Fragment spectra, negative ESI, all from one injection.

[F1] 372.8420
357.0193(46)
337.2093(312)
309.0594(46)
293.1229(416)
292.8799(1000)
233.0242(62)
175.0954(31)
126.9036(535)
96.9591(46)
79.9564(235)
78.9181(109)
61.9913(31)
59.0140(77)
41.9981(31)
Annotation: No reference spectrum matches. Formula: undetermined. Mass differences fit HPO3 to 292.8799. Small ions: 59.0140 C2H3O2-. Retention 24 s.

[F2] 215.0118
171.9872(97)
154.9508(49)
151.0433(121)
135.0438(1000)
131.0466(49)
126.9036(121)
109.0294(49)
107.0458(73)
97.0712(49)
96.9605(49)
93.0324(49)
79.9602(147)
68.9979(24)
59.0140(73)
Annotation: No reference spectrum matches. Formula candidates: C7H7N2O4S-, score 0.67. If right, neutral C7H8N2O4S, [M-H]-. Under C7H7N2O4S-: fragment formulas: 109.0294 C6H5O2-, 96.9605 HO4S-, 59.0140 C2H3O2-. Retention 24 s.

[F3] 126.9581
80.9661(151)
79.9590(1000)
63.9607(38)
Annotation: Reads as inorganic or metal-containing ion. Estimated probability 0.80. Retention 28 s.

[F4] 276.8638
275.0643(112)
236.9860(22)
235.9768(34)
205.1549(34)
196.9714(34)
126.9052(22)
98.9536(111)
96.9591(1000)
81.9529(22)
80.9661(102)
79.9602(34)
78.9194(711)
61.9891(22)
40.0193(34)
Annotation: Reads as inorganic or metal-containing ion. Estimated probability 0.80. The spectrum may be mixed. Retention 26 s.

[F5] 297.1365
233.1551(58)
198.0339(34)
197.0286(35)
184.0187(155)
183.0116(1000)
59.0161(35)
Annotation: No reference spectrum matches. Formula candidates: C15H22ClN2O2-, score 0.26. Retention 26 s.

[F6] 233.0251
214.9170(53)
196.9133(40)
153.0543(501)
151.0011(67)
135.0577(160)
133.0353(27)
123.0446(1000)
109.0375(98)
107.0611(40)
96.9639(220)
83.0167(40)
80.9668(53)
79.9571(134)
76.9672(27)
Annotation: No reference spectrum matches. Formula candidates: C7H9N2O5S-, score 0.13. Retention 26 s.

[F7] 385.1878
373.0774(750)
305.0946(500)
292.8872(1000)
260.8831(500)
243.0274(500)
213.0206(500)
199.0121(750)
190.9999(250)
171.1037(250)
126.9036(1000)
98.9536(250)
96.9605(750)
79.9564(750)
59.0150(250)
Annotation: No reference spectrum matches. Formula: undetermined. Small ions: 59.0150 C2H3O2-. Retention 24 s.

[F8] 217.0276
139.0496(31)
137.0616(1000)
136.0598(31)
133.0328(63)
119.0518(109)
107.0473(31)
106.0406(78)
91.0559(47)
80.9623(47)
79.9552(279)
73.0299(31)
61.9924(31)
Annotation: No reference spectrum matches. Formula candidates: C8H10O5P-, score 0.29. Mass differences fit HPO3 to 137.0616, H3PO4 to 119.0518. Retention 28 s.

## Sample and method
Organism: Haliotis discus hannai
MS platform: ABI Sciex 5600 TripleTOF
Run details: acclimation: 30 °C for 62 days; treatment: 31 °C acute heat for 3 hours; material: hepatopancreas; method: negative ion mode, HILIC; chromatography: HILIC; Acquity UPLC BEH Amide (100 x 2.1mm, 1.7µm); heat exposure: group H exposure to 31°C for 3hours
Title: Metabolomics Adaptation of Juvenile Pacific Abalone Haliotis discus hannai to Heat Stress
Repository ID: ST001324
